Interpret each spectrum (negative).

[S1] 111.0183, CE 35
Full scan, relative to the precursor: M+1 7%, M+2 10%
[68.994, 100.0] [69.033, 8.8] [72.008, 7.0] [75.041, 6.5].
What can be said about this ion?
Reads as inorganic or metal-containing ion. A better scan would help confirm this. Confidence 0.78. Retention 231 s.

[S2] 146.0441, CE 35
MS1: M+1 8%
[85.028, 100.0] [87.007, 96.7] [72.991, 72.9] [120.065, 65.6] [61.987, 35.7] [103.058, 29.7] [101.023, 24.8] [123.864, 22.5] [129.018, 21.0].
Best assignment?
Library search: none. No formula scored well. Precursor loses NH3 to 129.018, CH3NO to 101.023. Retention 260 s.

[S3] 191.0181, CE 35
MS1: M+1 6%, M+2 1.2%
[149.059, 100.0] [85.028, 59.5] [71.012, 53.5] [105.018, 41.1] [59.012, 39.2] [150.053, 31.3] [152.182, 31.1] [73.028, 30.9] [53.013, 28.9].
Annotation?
Composition C6H7O7-; not identified further. A better scan would help confirm this. Much of the strong signal is not assigned to this ion. Retention 374 s.

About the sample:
Organism or sample type: Mus musculus
Acquired on: Thermo Q Exactive Orbitrap
Material: fetal heart
Treatment: 13C-glucose infusion of dam for 3 hours
Time: embryonic day 12
Genotype: Akita diabetic dam
Health: diabetic pregnancy (hyperglycemic)
Sample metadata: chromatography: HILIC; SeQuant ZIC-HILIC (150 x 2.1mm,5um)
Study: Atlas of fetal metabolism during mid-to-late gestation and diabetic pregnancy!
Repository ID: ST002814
